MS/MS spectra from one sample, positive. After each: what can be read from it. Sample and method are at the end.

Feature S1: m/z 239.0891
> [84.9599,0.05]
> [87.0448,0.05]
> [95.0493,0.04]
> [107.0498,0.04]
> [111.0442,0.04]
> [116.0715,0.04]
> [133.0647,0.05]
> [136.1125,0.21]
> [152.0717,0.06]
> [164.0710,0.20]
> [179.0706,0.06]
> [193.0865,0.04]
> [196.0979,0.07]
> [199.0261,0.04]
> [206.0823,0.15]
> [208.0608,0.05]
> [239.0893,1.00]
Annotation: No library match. No confident formula. Small ions: 111.0442 C6H7O2+, 95.0493 C6H7O+. Observed at 0.7 min.

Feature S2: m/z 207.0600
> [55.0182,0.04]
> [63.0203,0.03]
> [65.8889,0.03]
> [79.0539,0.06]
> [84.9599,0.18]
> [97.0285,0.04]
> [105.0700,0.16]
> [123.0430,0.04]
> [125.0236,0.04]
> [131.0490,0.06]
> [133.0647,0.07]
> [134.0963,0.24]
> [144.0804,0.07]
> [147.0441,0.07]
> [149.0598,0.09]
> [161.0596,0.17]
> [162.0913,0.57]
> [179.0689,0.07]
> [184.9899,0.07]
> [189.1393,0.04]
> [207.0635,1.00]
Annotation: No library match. No confident formula. Small ions: 144.0804 C10H10N+, 105.0700 C8H9+, 79.0539 C6H7+, 55.0182 C3H3O+. Observed at 0.7 min.

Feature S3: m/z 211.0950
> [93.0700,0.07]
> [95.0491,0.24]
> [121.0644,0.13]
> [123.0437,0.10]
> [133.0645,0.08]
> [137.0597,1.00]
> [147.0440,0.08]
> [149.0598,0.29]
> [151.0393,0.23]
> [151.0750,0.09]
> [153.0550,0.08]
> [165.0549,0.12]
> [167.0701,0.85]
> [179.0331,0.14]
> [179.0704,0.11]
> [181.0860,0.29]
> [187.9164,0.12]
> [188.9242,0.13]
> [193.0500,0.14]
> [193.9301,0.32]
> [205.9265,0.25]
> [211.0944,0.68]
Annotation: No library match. No confident formula. Small ions: 153.0550 C8H9O3+, 137.0597 C8H9O2+, 123.0437 C7H7O2+, 121.0644 C8H9O+, 95.0491 C6H7O+, 93.0700 C7H9+. Observed at 0.7 min.

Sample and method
Acquired on: Q Exactive
Preparation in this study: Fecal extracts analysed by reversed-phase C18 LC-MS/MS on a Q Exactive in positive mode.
Sample: run type: medium control
Dataset: ONR Primary - Rat - fecal
Accession: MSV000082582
